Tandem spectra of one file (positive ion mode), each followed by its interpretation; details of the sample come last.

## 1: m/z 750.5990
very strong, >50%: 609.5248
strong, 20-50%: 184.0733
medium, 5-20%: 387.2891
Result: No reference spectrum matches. Candidate ion formulas, none certain: C41H85NO8P+ (score 0.46, explains 96%). Retention time: 397 s.

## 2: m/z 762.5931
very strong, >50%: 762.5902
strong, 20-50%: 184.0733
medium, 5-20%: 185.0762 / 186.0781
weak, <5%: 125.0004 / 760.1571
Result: Likely the lipid PC 34:1 (C42H82NO8P, [M+H]+). The selected precursor is its M+2 isotope peak. (p = 0.73). Retention time: 400 s.

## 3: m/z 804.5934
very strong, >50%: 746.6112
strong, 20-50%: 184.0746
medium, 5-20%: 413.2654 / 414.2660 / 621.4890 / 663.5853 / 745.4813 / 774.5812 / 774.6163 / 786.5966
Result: Best ion formula, uncertain: C47H83NO7P+. Retention time: 423 s.

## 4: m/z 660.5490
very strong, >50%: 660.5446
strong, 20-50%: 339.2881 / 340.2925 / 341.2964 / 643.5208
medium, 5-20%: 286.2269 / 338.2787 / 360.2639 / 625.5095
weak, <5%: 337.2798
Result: Best ion formula, uncertain: C41H72NO5+. The selected precursor is its M+2 isotope peak. Retention time: 435 s.

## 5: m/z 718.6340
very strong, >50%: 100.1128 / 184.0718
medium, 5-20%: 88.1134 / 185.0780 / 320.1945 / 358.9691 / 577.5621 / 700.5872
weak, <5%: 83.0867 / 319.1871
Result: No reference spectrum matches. Formula: undetermined. Fragments with one fitting formula: 100.1128 C6H14N+, 88.1134 C5H14N+. Retention time: 461 s.

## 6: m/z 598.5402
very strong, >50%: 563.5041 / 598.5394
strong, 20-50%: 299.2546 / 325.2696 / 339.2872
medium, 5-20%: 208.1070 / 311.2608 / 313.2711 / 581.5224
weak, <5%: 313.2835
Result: Ion C36H72NO5+, likely [M+NH4]+ of C36H68O5; structure open. A better scan would help confirm this. (p = 0.74). Retention time: 463 s.
Peak assignments: 598.5394: C36H72NO5+ precursor; 563.5041: C36H67O4+

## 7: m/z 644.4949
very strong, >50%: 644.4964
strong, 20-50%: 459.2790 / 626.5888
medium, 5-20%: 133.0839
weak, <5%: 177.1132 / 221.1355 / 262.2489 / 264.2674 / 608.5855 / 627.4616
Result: Best ion formula, uncertain: C32H70NO11+. This spectrum alone may not be enough to confirm it. Retention time: 463 s.

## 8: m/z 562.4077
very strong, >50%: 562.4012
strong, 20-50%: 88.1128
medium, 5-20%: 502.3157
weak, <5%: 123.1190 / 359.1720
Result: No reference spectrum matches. Candidate ion formulas, none certain: C40H52NO+ (score 0.10, explains 42%). Fragments with one fitting formula: 88.1128 C5H14N+. Retention time: 511 s.

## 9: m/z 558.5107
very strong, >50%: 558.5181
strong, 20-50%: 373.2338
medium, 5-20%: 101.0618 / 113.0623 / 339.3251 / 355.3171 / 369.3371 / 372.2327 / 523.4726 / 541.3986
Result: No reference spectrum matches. Formula: undetermined. Mass differences fit H2O + NH3 to 523.4726. Retention time: 514 s.

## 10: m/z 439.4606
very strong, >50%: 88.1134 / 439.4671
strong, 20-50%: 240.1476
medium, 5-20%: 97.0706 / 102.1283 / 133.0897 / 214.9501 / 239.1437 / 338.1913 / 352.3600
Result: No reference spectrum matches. Candidate ion formulas, none certain: C28H59N2O+ (score 0.09, explains 54%). Fragments with one fitting formula: 102.1283 C6H16N+, 88.1134 C5H14N+. Retention time: 524 s.

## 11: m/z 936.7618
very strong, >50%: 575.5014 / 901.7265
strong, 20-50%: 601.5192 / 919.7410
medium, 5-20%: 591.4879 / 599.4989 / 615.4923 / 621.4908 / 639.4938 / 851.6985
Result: Best ion formula, uncertain: C59H102NO7+. Retention time: 536 s.
Peak assignments: 919.7410: C59H99O7+; 901.7265: C59H97O6+; 851.6985: C58H91O4+; 621.4908: C41H65O4+; 601.5192: C39H69O4+; 591.4879: C36H65NO5+•; 575.5014: C37H67O4+

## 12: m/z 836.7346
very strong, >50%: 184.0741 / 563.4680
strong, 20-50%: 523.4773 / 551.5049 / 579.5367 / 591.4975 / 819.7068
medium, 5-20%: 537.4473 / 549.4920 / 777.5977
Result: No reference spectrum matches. Formula: undetermined. Mass differences fit NH3 to 819.7068. Retention time: 556 s.

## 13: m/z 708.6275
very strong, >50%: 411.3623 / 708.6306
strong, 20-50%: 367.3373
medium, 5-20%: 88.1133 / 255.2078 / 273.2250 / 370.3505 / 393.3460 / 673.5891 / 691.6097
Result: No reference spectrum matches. Formula: undetermined. Mass differences fit H2O + NH3 to 673.5891. Fragments with one fitting formula: 88.1133 C5H14N+. Retention time: 570 s.

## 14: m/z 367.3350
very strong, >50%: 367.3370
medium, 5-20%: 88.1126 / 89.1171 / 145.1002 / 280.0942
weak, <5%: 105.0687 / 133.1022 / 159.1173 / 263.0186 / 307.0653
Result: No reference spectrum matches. Formula: undetermined. Fragments with one fitting formula: 159.1173 C12H15+, 133.1022 C10H13+, 88.1126 C5H14N+. Retention time: 586 s.

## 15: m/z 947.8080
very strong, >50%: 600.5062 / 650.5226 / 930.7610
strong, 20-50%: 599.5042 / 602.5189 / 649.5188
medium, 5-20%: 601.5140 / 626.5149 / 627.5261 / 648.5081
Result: Best ion formula, uncertain: C62H107O6+. This ion alone may not settle the call. Retention time: 597 s.

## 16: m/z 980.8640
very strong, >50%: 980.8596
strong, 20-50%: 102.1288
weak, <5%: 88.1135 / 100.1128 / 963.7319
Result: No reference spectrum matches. Formula: undetermined. Fragments with one fitting formula: 102.1288 C6H16N+, 100.1128 C6H14N+. Retention time: 606 s.

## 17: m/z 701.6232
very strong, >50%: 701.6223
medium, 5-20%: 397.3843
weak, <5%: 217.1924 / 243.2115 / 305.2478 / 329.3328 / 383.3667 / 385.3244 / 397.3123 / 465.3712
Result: [M+Na]+ of C47H82O2; probably SE 29:1/18:1, CCCCCCCCC=CCCCCCCCC(=O)OC1CCC2(C)C(=CCC3C2CCC2(C)C(C(C)CCC(CC)C(C)C)CCC32)C1 or a near isomer. (p = 0.76). Retention time: 650 s.
Peak assignments: 701.6223: C47H82NaO2+ precursor; 397.3123: C27H41O2+; 243.2115: C18H27+
Possible structures for C47H82O2 [M+Na]+ (probability): SE 29:1/18:1, CCCCCCCCC=CCCCCCCCC(=O)OC1CCC2(C)C(=CCC3C2CCC2(C)C(C(C)CCC(CC)C(C)C)CCC32)C1, p=0.47; CCCCCCCCC=CCCCCCCCC(=O)OC1CCC2(C)C(=CCC3C2CCC2(C)C(C(C)CC(C)CCC(C)C)CCC32)C1 (in silico), p=0.04; other, p=0.49

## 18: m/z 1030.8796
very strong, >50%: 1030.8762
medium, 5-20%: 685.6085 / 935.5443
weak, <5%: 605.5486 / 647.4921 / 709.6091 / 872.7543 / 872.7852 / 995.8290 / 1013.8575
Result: Best ion formula, uncertain: C67H116NO6+. Retention time: 651 s.

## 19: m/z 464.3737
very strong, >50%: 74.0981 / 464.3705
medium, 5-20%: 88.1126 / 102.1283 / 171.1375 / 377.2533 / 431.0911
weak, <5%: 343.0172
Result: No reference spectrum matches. Formula: undetermined. Fragments with one fitting formula: 102.1283 C6H16N+, 88.1126 C5H14N+. Retention time: 672 s.

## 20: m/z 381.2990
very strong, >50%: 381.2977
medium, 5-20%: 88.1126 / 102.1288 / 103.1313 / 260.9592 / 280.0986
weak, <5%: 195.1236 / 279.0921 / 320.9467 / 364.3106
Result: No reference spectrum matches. Formula: undetermined. Fragments with one fitting formula: 102.1288 C6H16N+, 88.1126 C5H14N+. Retention time: 705 s.

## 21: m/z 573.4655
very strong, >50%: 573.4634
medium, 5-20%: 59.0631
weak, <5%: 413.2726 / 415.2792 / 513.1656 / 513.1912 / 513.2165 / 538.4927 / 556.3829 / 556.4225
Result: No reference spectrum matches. Formula: undetermined. Retention time: 721 s.

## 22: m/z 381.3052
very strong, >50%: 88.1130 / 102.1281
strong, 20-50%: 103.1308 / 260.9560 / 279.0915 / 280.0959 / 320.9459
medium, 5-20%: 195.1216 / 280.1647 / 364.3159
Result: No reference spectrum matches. Formula: undetermined. Fragments with one fitting formula: 102.1281 C6H16N+, 88.1130 C5H14N+. Retention time: 724 s.

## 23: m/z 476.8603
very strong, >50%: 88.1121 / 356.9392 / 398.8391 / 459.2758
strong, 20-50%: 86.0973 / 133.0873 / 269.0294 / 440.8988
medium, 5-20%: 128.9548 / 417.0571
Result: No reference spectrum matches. Formula: undetermined. Fragments with one fitting formula: 88.1121 C5H14N+, 86.0973 C5H12N+. Often a marker: 86.0973 (leucine or isoleucine immonium); isomers are possible. Retention time: 740 s.

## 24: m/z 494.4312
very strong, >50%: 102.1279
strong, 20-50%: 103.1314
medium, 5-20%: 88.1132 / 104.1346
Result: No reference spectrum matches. Formula: undetermined. Fragments with one fitting formula: 102.1279 C6H16N+, 88.1132 C5H14N+. Retention time: 742 s.

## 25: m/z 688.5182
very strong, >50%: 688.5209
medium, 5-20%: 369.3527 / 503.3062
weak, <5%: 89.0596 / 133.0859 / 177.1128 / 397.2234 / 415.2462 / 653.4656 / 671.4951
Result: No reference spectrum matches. Formula: undetermined. Mass differences fit NH3 to 671.4951. Fragments with one fitting formula: 89.0596 C4H9O2+. Retention time: 748 s.

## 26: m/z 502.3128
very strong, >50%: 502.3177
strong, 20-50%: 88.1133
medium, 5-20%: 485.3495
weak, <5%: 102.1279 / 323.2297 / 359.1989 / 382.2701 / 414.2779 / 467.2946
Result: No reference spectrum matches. Formula: undetermined. Fragments with one fitting formula: 102.1279 C6H16N+, 88.1133 C5H14N+. Retention time: 752 s.

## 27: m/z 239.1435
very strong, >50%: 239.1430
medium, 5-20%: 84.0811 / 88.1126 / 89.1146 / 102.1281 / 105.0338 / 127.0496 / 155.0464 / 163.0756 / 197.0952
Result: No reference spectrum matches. Formula: undetermined. Fragments with one fitting formula: 102.1281 C6H16N+, 88.1126 C5H14N+. Retention time: 779 s.

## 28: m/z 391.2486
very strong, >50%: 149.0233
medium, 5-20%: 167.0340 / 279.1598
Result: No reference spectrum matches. Candidate ion formulas, none certain: C23H35O5+ (score 0.75, explains 87%). The first would be C23H34O5 as [M+H]+. Assuming C23H35O5+: main product ions: 279.1598 C16H23O4+, 167.0340 C8H7O4+, 149.0233 C8H5O3+. Retention time: 819 s.

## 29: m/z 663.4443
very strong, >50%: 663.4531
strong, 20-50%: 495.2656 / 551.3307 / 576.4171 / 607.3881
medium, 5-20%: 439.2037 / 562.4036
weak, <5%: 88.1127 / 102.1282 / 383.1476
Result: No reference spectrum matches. Formula: undetermined. Fragments with one fitting formula: 102.1282 C6H16N+, 88.1127 C5H14N+. Retention time: 822 s.

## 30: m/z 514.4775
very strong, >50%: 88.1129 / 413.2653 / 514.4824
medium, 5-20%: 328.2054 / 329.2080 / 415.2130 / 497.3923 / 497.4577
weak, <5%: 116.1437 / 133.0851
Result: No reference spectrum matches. Formula: undetermined. Fragments with one fitting formula: 116.1437 C7H18N+, 88.1129 C5H14N+. Retention time: 932 s.

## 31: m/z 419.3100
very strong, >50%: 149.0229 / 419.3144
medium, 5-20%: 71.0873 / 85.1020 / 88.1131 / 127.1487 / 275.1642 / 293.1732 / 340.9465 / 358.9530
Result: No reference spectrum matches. Formula: undetermined. Fragments with one fitting formula: 127.1487 C9H19+, 88.1131 C5H14N+, 85.1020 C6H13+. Retention time: 946 s.

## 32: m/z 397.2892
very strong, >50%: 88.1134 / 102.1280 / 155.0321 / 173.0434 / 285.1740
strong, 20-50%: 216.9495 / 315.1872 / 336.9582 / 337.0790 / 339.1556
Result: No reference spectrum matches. Formula: undetermined. Fragments with one fitting formula: 102.1280 C6H16N+, 88.1134 C5H14N+. Retention time: 1021 s.

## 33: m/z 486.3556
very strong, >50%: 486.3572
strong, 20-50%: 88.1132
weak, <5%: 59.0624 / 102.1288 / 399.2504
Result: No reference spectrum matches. Formula: undetermined. Fragments with one fitting formula: 102.1288 C6H16N+, 88.1132 C5H14N+. Retention time: 1039 s.

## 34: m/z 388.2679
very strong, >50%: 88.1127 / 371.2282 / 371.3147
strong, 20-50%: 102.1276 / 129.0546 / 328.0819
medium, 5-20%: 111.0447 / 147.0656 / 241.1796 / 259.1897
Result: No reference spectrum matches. Formula: undetermined. Fragments with one fitting formula: 102.1276 C6H16N+, 88.1127 C5H14N+. Retention time: 1046 s.

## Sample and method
Organism or sample type: Rattus norvegicus
Sample: treatment: untrained control; time: 126 week of age; sex: Male; strain: low capacity runner (LCR); method: RP LC-QTOF; material: plasma
Dataset: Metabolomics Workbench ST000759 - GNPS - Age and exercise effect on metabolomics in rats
